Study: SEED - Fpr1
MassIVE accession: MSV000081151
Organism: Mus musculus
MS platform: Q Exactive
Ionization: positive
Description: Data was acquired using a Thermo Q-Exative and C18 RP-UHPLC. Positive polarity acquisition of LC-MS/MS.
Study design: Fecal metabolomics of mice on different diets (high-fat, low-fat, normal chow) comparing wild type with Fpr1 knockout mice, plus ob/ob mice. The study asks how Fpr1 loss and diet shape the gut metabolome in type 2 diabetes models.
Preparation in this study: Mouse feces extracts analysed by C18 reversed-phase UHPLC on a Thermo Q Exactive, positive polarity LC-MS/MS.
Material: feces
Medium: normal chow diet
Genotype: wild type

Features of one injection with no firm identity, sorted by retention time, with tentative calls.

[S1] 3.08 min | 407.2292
{"mz": [70.065, 72.081, 84.081, 86.096, 120.081, 132.102, 136.075, 165.102, 191.118, 242.150, 249.123, 259.108, 276.134, 323.197], "intensity": [9, 6, 7, 29, 100, 8, 9, 23, 10, 6, 5, 6, 13, 8], "annotation": ["C4H8N+", "C4H10N+", "C5H10N+", "C5H12N+", "C8H10N+", "C6H14NO2+", "C8H10NO+", "C9H13N2O+", "C11H15N2O+", "C11H20N3O3+ loss of C9H11NO2", "C13H17N2O3+ loss of C7H14N2O2", "C14H15N2O3+ loss of C6H16N2O2", "C14H18N3O3+ loss of C6H13NO2", "C17H27N2O4+ loss of C3H4N2O"]}
What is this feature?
Likely formula C20H30N4O5 ([M+H]+, ion C20H31N4O5+).

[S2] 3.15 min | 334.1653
{"mz": [70.065, 84.081, 86.096, 89.060, 107.049, 124.076, 126.091, 145.065, 187.075, 205.086, 281.117, 298.180, 303.134, 316.192], "intensity": [47, 57, 29, 28, 71, 53, 50, 30, 61, 100, 31, 52, 28, 31], "annotation": ["", "", "", "", "C7H7O+", "", "", "C10H9O+ loss of C8H15NO4", "C12H11O2+ loss of C6H13NO3", "C12H13O3+ loss of C6H11NO2", "C18H17O3+ loss of 2 H2O + NH3", "", "", ""]}
Identity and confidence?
Best ion formula, uncertain: C18H24NO5+. A better scan would help confirm this.

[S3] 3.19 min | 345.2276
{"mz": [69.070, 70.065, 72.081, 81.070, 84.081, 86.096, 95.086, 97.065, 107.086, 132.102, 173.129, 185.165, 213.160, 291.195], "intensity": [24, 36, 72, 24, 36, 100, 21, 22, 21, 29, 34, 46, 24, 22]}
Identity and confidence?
Fragments with one fitting formula: 173.129 C8H17N2O2+, 132.102 C6H14NO2+, 107.086 C8H11+, 97.065 C6H9O+, 95.086 C7H11+, 86.096 C5H12N+, 84.081 C5H10N+, 81.070 C6H9+, 72.081 C4H10N+, 70.065 C4H8N+, 69.070 C5H9+. Ranked ion formulas (unconfirmed): C19H29N4O2+ (score 0.39, explains 100%).

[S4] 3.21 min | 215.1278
{"mz": [67.055, 91.054, 93.070, 105.070, 107.086, 109.101, 119.085, 133.101, 137.096, 151.112, 161.096, 179.106, 180.043, 215.128], "intensity": [12, 23, 10, 12, 20, 34, 11, 100, 9, 66, 19, 16, 9, 38], "annotation": ["C5H7+ loss of C6H12O4", "C7H7+ loss of C4H12O4", "C7H9+ loss of C4H10O4", "C8H9+ loss of C3H10O4", "C8H11+ loss of C3H8O4", "C8H13+ loss of C3H6O4", "C9H11+ loss of C2H8O4", "C10H13+ loss of CH6O4", "C9H13O+ loss of C2H6O3", "C10H15O+ loss of CH2O2 + H2O", "C11H13O+ loss of 3 H2O", "C11H15O2+ loss of 2 H2O", "", "precursor"]}
What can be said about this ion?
A weak lead: FA 11:2;O2, C11H18O4, [M+H]+.

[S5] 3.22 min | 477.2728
{"mz": [70.065, 72.081, 74.060, 84.081, 86.096, 104.053, 116.071, 120.080, 130.050, 172.115, 187.144, 215.139, 217.137, 233.149], "intensity": [44, 29, 45, 23, 96, 38, 34, 44, 33, 40, 34, 32, 100, 73], "annotation": ["C4H8N+", "C4H10N+", "C3H8NO+", "C5H10N+", "C5H12N+", "C4H10NS+", "C5H10NO2+", "C8H10N+", "C5H8NO3+", "C9H18NS+", "C9H19N2O2+", "C10H19N2O3+", "C10H21N2OS+", "C10H21N2O4+"]}
Best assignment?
[M+H]+ of C21H40N4O6S; a weak lead is CCC(C)C(NC(=O)C(N)CCSC)C(=O)NC(C(=O)NC(CC(C)C)C(=O)O)C(C)O or something close to it.

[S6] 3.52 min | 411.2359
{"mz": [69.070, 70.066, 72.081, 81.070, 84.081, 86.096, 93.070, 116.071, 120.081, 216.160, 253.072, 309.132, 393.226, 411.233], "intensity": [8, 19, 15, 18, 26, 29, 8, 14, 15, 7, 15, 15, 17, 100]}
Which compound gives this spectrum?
Precursor loses H2O to 393.226. Fragments with one fitting formula: 120.081 C8H10N+, 116.071 C5H10NO2+, 93.070 C7H9+, 86.096 C5H12N+, 84.081 C5H10N+, 81.070 C6H9+, 72.081 C4H10N+, 70.066 C4H8N+, 69.070 C5H9+. Ranked ion formulas (unconfirmed): C21H32N4NaO3+ (score 0.08, explains 96%).

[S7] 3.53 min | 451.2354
{"mz": [70.065, 72.081, 84.081, 86.096, 120.081, 127.087, 130.065, 132.081, 159.092, 187.087, 258.160, 286.155, 335.140, 433.333], "intensity": [19, 66, 23, 39, 16, 100, 11, 19, 39, 41, 38, 35, 12, 12], "annotation": ["C4H8N+", "C4H10N+", "C5H10N+", "C5H12N+", "C8H10N+", "C6H11N2O+", "C9H8N+", "C9H10N+", "C10H11N2+", "C11H11N2O+", "C15H20N3O+ loss of C10H11NO3", "C16H20N3O2+ loss of C9H11NO2", "C20H19N2O3+ loss of C5H12N2O", ""]}
Identity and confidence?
[M+H]+ of C25H30N4O4; a weak lead is CC(C)C(N)C(=O)NC(Cc1c[nH]c2ccccc12)C(=O)NC(Cc1ccccc1)C(=O)O or something close to it.
Structure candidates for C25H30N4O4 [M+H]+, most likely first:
CC(C)C(N)C(=O)NC(Cc1c[nH]c2ccccc12)C(=O)NC(Cc1ccccc1)C(=O)O 0.66
other 0.34

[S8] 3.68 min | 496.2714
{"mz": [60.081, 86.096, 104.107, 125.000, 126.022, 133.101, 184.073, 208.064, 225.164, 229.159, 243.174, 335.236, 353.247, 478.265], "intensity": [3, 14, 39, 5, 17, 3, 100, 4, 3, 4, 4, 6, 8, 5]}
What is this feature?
Fragments with one fitting formula: 104.107 C5H14NO+, 86.096 C5H12N+.

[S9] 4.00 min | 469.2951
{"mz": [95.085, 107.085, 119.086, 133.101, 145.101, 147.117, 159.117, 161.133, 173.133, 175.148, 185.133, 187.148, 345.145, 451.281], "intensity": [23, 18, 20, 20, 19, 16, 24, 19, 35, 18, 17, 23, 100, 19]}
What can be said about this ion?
Fragments with one fitting formula: 173.133 C13H17+, 161.133 C12H17+, 159.117 C12H15+, 147.117 C11H15+, 145.101 C11H13+, 133.101 C10H13+, 119.086 C9H11+, 107.085 C8H11+, 95.085 C7H11+.

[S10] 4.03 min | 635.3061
{"mz": [124.076, 148.004, 164.071, 166.086, 174.056, 204.066, 297.122, 337.118, 338.125, 339.134, 371.159, 462.199, 536.236, 603.283], "intensity": [44, 67, 38, 55, 28, 51, 65, 100, 52, 66, 28, 41, 37, 39], "annotation": ["C7H10NO+", "", "C9H10NO2+", "C9H12NO2+", "C10H8NO2+", "C11H10NO3+", "C17H17N2O3+", "C19H17N2O4+", "C16H20NO7+", "C19H19N2O4+", "C20H23N2O5+", "C23H30N2O8+•", "", "C33H39N4O7+ loss of CH4O"]}
Which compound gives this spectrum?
Likely formula C34H42N4O8 ([M+H]+, ion C34H43N4O8+). Likely class: Tetrapyrroles and derivatives.
Structure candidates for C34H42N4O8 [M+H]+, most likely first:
CCC1=C(C)C(Cc2[nH]c(C3c4[nH]c(CC5NC(=O)C(C)=C5CCO)c(C)c4C(=O)C3C(=O)OC)c(CCC(=O)O)c2C)NC1=O (in silico) 0.12
other 0.88

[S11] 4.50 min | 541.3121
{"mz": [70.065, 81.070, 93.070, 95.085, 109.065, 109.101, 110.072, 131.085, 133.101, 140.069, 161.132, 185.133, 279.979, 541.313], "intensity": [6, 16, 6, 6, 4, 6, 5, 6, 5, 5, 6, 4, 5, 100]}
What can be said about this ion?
Fragments with one fitting formula: 161.132 C12H17+, 133.101 C10H13+, 131.085 C10H11+, 109.101 C8H13+, 109.065 C7H9O+, 95.085 C7H11+, 93.070 C7H9+, 81.070 C6H9+, 70.065 C4H8N+.

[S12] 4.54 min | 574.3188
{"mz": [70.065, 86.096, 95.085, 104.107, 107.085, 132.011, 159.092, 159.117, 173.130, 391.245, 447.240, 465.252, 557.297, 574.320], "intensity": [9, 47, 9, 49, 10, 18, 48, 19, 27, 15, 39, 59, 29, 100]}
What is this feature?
Fragments with one fitting formula: 159.117 C12H15+, 159.092 C10H11N2+, 107.085 C8H11+, 104.107 C5H14NO+, 95.085 C7H11+, 86.096 C5H12N+, 70.065 C4H8N+.

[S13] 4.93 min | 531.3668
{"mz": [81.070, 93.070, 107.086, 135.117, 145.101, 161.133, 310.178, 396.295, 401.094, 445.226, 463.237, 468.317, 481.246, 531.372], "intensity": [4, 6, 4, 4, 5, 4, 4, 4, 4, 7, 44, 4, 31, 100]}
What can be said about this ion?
Fragments with one fitting formula: 161.133 C12H17+, 145.101 C11H13+, 135.117 C10H15+, 107.086 C8H11+, 93.070 C7H9+, 81.070 C6H9+.

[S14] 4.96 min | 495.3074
{"mz": [67.054, 69.070, 81.070, 91.054, 95.085, 109.101, 121.102, 131.085, 133.101, 182.081, 285.185, 286.188, 312.383, 495.310], "intensity": [3, 3, 4, 3, 9, 4, 3, 4, 4, 5, 12, 5, 3, 100], "annotation": ["C5H7+", "C5H9+", "C6H9+", "C7H7+", "C7H11+", "C8H13+", "C9H13+", "C10H11+", "C10H13+", "", "C19H25O2+", "", "", "precursor"]}
What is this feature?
Likely formula C29H44O5 ([M+Na]+, ion C29H44NaO5+). This ion alone may not settle the call.

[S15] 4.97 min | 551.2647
{"mz": [81.070, 95.086, 131.086, 140.068, 145.102, 165.021, 201.166, 209.809, 253.159, 453.298, 454.301, 471.308, 472.312, 511.303], "intensity": [4, 6, 4, 3, 4, 3, 4, 3, 4, 100, 15, 82, 7, 35], "annotation": ["", "C7H11+", "", "", "C11H13+", "", "", "", "", "C27H42NaO4+ loss of H2O4S", "", "C27H44NaO5+ loss of SO3", "", ""]}
Which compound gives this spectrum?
Likely formula C27H44O8S ([M+Na]+, ion C27H44NaO8S+). Likely class: Steroids and steroid derivatives.

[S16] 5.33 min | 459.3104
{"mz": [81.070, 95.086, 107.085, 109.101, 119.086, 121.101, 133.101, 135.117, 147.117, 149.096, 149.133, 159.117, 163.148, 175.149], "intensity": [25, 41, 24, 18, 21, 22, 18, 20, 20, 16, 17, 16, 100, 29], "annotation": ["C6H9+", "C7H11+", "C8H11+", "C8H13+", "C9H11+", "C9H13+", "C10H13+", "C10H15+", "C11H15+", "C10H13O+", "C11H17+", "C12H15+", "C12H19+", "C13H19+"]}
Annotation?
Likely formula C28H42O5 ([M+H]+, ion C28H43O5+).

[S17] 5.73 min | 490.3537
{"mz": [81.070, 95.085, 107.086, 109.101, 121.101, 133.101, 135.117, 147.117, 149.132, 159.117, 177.164, 189.164, 357.279, 455.315], "intensity": [13, 18, 14, 15, 16, 11, 14, 11, 16, 11, 100, 10, 10, 32], "annotation": ["C6H9+", "C7H11+", "C8H11+", "C8H13+", "C9H13+", "C10H13+", "C10H15+", "C11H15+", "C11H17+", "C12H15+", "C13H21+", "C14H21+", "C24H37O2+ loss of C5H11NO3", "C29H43O4+ loss of H2O + NH3"]}
What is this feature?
Likely formula C29H44O5 ([M+NH4]+, ion C29H48NO5+).

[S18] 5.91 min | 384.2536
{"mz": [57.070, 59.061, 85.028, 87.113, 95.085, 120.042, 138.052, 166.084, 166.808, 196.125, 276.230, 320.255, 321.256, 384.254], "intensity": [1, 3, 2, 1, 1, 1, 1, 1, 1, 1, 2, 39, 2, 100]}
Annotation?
Fragments with one fitting formula: 85.028 C4H5O2+, 59.061 C2H7N2+.

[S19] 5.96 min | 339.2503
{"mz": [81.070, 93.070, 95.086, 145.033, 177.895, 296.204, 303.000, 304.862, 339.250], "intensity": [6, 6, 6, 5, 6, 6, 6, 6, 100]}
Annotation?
Best ion formula, uncertain: C18H36NaO4+.

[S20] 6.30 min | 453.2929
{"mz": [81.070, 95.085, 109.101, 111.080, 121.100, 128.031, 133.101, 135.116, 149.133, 175.147, 189.127, 201.163, 366.262, 453.293], "intensity": [7, 18, 7, 7, 7, 19, 6, 6, 9, 6, 7, 6, 19, 100], "annotation": ["C6H9+", "C7H11+", "C8H13+", "C7H11O+", "C9H13+", "C3H7NNaO3+", "C10H13+", "C10H15+", "C11H17+", "C13H19+", "C13H17O+", "C15H21+", "", "precursor"]}
Best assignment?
Best ion formula, uncertain: C22H42N2NaO6+. A better scan would help confirm this.

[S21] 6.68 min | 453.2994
{"mz": [59.050, 89.059, 107.085, 109.101, 111.080, 117.091, 119.085, 121.101, 123.080, 133.086, 137.096, 162.022, 165.128, 453.299], "intensity": [47, 26, 10, 8, 97, 9, 11, 9, 100, 11, 9, 24, 10, 69], "annotation": ["C3H7O+", "", "C8H11+", "C8H13+", "C7H11O+", "C6H13O2+", "C9H11+", "C9H13+", "C8H11O+", "", "C9H13O+", "", "C11H17O+", "precursor"]}
Identity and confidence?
Best ion formula, uncertain: C27H42NaO4+. This ion alone may not settle the call.

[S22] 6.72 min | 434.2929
{"mz": [89.006, 120.011, 122.027, 160.043, 179.037, 196.064, 255.210, 256.215, 273.221, 274.224, 326.269, 358.242, 415.321, 416.322], "intensity": [19, 41, 42, 20, 88, 69, 52, 17, 100, 47, 23, 41, 23, 19], "annotation": ["C3H5OS+", "C3H6NO2S+", "C3H8NO2S+", "C6H10NO2S+", "C6H11O4S+", "C6H14NO4S+", "C19H27+ loss of C3H17NO5S", "", "C19H29O+ loss of C3H15NO4S", "", "C19H36NO3+ loss of C3H8O2S", "C19H36NO3S+ loss of C3H8O2", "", ""]}
What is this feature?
[M+H]+ of C22H43NO5S; a weak lead is CCCCCCCCCCCCCCCC(=O)NC(CSCC(O)CO)C(=O)O or something close to it.
Structure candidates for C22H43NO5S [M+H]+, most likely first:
CCCCCCCCCCCCCCCC(=O)NC(CSCC(O)CO)C(=O)O 0.66
CCCCCCCCCCCCCCCC(=O)NC(CSC(CO)CO)C(=O)O 0.05
other 0.29

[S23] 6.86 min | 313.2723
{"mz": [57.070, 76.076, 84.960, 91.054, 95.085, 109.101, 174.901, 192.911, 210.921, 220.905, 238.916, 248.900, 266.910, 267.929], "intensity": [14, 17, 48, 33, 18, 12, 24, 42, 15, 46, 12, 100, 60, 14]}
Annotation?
The ion is C19H37O3+. A better scan would help confirm this. Much of the strong signal is not assigned to this ion.

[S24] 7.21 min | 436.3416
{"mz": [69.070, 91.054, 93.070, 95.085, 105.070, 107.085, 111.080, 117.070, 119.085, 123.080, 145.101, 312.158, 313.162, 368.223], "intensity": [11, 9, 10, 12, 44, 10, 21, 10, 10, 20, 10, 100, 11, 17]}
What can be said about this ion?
Best ion formula, uncertain: C26H46NO4+. This ion alone may not settle the call. Much of the strong signal is not assigned to this ion.

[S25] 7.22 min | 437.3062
{"mz": [69.070, 89.060, 105.070, 111.080, 119.085, 123.080, 133.086, 191.143, 239.149, 312.158, 313.162, 368.221, 391.299, 437.303], "intensity": [16, 31, 40, 81, 15, 61, 21, 14, 19, 100, 37, 12, 19, 45], "annotation": ["C5H9+", "", "C8H9+", "C7H11O+", "C9H11+", "C8H11O+", "", "C13H19O+", "", "", "", "", "C28H39O+ loss of CH2O2", "precursor"]}
Best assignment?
The ion is C29H41O3+.

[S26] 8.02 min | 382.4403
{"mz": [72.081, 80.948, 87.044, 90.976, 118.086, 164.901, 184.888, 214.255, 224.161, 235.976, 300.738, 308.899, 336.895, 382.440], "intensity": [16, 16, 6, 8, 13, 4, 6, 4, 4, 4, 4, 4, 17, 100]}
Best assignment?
Fragments with one fitting formula: 118.086 C5H12NO2+, 87.044 C4H7O2+, 72.081 C4H10N+.
